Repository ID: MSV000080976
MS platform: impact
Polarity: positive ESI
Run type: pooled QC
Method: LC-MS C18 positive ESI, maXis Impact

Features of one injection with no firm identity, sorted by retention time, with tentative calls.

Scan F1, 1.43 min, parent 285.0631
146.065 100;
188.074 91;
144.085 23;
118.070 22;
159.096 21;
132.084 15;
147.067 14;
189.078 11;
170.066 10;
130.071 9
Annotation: Ion formula probably C11H14N2O5P+. Some main peaks are unassigned, so the spectrum may be mixed.

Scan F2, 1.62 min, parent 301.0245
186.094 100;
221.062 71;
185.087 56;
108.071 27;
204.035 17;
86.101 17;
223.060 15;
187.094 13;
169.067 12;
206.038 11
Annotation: Tentative formulas, best first: C12H14ClN2OS2+, score 0.55. Top candidate: [M+H]+ of C12H13ClN2OS2. Under C12H14ClN2OS2+: fragments: 206.038 C11H9ClNO+, 186.094 C12H12NO+, 169.067 C12H9O+. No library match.

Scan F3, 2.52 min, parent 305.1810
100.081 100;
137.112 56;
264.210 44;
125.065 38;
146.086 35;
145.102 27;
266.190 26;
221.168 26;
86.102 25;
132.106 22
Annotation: Ion formula probably C14H26NO6+. What was isolated is the M+1 isotope of that ion.

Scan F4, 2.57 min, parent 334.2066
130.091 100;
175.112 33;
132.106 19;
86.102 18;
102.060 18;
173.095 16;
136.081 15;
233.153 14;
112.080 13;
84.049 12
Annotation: No formula scored well. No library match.

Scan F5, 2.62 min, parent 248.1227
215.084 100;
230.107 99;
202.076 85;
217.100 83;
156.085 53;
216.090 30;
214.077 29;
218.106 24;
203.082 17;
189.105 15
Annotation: Likely metal adduct ion.

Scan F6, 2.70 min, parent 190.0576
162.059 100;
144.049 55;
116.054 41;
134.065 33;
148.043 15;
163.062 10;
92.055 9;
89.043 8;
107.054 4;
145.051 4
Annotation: Probably not a sample metabolite as such: aluminium adduct ion, AlC10H11O2+.

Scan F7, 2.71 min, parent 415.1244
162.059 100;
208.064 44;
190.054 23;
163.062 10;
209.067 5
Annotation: Tentative formulas, best first: C14H27N2O8S2+, score 0.09. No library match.

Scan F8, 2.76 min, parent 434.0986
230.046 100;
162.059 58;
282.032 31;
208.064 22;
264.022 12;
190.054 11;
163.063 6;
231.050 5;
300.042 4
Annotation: Tentative formulas, best first: C15H21N3O10P+, score 0.31. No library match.

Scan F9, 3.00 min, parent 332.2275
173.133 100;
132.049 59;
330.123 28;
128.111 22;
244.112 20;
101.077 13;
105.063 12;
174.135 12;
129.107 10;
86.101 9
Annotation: Tentative formulas, best first: C17H34NO3S+, score 0.31. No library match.

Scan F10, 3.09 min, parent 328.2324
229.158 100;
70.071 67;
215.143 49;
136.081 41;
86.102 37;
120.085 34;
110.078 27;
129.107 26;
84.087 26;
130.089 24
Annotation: Ion formula probably C14H34NO7+. This spectrum alone may not be enough to confirm it. Some main peaks are unassigned, so the spectrum may be mixed.

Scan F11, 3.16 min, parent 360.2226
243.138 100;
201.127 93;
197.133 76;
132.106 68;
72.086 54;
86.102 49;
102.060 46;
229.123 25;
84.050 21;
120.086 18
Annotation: No formula scored well. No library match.

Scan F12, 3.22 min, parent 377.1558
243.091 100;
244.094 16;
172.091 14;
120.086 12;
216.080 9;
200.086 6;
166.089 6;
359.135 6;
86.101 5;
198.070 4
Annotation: Ion formula probably C18H26NaO7+. This spectrum alone may not be enough to confirm it. Some main peaks are unassigned, so the spectrum may be mixed.

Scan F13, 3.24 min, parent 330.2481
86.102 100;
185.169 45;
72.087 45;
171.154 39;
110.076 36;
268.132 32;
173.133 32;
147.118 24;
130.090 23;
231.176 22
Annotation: No formula scored well. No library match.

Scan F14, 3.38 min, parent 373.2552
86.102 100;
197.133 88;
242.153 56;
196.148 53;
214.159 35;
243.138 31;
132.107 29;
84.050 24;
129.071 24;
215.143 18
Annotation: Fragments with one fitting formula: 129.071 C10H9+. No formula scored well. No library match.

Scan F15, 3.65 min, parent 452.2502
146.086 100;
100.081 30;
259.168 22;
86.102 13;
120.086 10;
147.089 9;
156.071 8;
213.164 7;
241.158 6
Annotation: Ion formula probably C20H38NO10+. This spectrum alone may not be enough to confirm it. Some main peaks are unassigned, so the spectrum may be mixed.
